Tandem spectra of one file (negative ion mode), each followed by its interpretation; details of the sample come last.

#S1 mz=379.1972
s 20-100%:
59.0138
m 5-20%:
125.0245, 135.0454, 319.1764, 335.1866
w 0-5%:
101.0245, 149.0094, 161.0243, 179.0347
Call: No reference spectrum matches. Formula candidates: C17H31O9- (80% of fragment height). Assuming C17H31O9-: peaks explained: 319.1764 C15H27O7-, 179.0347 C9H7O4-, 161.0243 C9H5O3-, 149.0094 C4H5O6-, 135.0454 C8H7O2-, 125.0245 C6H5O3-, 59.0138 C2H3O2-. Collision energy 27.5.

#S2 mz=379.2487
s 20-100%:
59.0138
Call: C22H35O5-; most likely C22H36O5 as [M-H]-. No structure assigned. Collision energy 27.5.
Assigned peaks: 59.0138 = C2H3O2-

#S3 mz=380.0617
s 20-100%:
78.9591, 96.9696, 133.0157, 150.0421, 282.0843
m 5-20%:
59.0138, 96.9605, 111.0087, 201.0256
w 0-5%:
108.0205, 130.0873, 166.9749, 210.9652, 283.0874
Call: Best ion formula, uncertain: C10H15N5O9P-. Collision energy 27.5.
Assigned peaks: 282.0843 = C10H12N5O5- (loss of H3PO4); 150.0421 = C5H4N5O-; 130.0873 = C6H12NO2-; 111.0087 = C5H3O3-; 96.9696 = H2O4P-; 78.9591 = O3P-; 59.0138 = C2H3O2-

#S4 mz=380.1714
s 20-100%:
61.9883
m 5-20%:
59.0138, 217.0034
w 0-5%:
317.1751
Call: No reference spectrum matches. Formula candidates: C19H26NO7- (63% of fragment height). Low-mass fragments fit 59.0138 C2H3O2-. Collision energy 27.5.

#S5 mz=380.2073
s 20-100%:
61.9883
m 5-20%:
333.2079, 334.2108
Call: Best ion formula, uncertain: C20H30NO6-. Collision energy 27.5.

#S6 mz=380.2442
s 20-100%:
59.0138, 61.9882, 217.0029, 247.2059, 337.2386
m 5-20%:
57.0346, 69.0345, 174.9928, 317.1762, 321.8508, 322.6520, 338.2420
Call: Best ion formula, uncertain: C21H34NO5-. Collision energy 27.5.
Assigned peaks: 337.2386 = C20H33O4- (loss of HNCO); 317.1762 = C19H25O4- (loss of C2H9NO); 69.0345 = C4H5O-; 59.0138 = C2H3O2-; 57.0346 = C3H5O-

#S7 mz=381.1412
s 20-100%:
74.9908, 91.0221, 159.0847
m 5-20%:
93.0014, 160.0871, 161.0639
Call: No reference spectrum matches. Formula candidates: C19H26ClN2O2S- (79% of fragment height). Collision energy 27.5.

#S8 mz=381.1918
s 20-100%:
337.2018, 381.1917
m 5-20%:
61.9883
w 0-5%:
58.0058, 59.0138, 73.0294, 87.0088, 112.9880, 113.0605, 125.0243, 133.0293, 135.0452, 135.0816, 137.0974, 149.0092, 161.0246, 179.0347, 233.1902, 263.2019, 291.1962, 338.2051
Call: Best ion formula, uncertain: C20H29O7-. Collision energy 27.5.
Assigned peaks: 381.1917 = C20H29O7- (precursor); 337.2018 = C19H29O5- (loss of CO2); 291.1962 = C18H27O3- (loss of C2H2O4); 179.0347 = C9H7O4-; 161.0246 = C9H5O3-; 149.0092 = C4H5O6-; 137.0974 = C9H13O-; 135.0452 = C8H7O2-; 133.0293 = C8H5O2-; 113.0605 = C6H9O2-; 112.9880 = C4HO4-; 87.0088 = C3H3O3-; 73.0294 = C3H5O2-; 59.0138 = C2H3O2-

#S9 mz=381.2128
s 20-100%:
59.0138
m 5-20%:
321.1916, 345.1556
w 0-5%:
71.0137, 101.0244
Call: Best ion formula, uncertain: C17H33O9-. Collision energy 27.5.
Assigned peaks: 321.1916 = C15H29O7- (loss of C2H4O2); 101.0244 = C4H5O3-; 71.0137 = C3H3O2-; 59.0138 = C2H3O2-

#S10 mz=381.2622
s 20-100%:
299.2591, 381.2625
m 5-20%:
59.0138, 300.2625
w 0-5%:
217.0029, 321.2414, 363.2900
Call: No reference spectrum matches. No confident formula. Low-mass fragments fit 59.0138 C2H3O2-. Collision energy 27.5.

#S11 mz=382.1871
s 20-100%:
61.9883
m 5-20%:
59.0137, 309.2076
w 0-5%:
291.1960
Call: Best ion formula, uncertain: C19H28NO7-. Collision energy 27.5.
Assigned peaks: 291.1960 = C18H27O3- (loss of CHNO4); 59.0137 = C2H3O2-

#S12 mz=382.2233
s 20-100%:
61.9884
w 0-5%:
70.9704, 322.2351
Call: Best ion formula, uncertain: C20H32NO6-. Collision energy 27.5.

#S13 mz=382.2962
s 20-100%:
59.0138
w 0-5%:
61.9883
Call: Best ion formula, uncertain: C22H40NO4-. Collision energy 27.5.
Structure candidates for C22H41NO4 [M-H]-, most likely first: 0.13 [(E,2S,3R)-2-acetamido-3-hydroxyoctadec-4-enyl] acetate, CCCCCCCCCCCCCC=CC(O)C(COC(C)=O)NC(C)=O; 0.87 not listed
Assigned peaks: 59.0138 = C2H3O2-

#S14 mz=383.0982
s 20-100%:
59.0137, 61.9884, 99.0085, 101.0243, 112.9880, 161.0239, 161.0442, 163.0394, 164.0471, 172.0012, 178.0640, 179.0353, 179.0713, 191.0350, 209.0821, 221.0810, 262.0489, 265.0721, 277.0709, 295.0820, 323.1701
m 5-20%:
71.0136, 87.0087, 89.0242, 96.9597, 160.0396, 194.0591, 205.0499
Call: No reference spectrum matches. No confident formula. Low-mass fragments fit 101.0243 C4H5O3-, 99.0085 C4H3O3-, 89.0242 C3H5O3-, 87.0087 C3H3O3-, 71.0136 C3H3O2-, 59.0137 C2H3O2-. Commonly read as 89.0242 (lactate), though other structures fit. Collision energy 27.5.

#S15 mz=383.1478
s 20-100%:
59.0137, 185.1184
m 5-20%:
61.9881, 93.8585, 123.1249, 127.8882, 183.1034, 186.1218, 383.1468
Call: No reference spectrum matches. No confident formula. Low-mass fragments fit 59.0137 C2H3O2-. Collision energy 27.5.

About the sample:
Species named by the depositors: Sagittaria trifolia
MS platform: Q Exactive
Study: Reference metabolome of Sagittaria trifolia, several tissues, redundant spectra removed
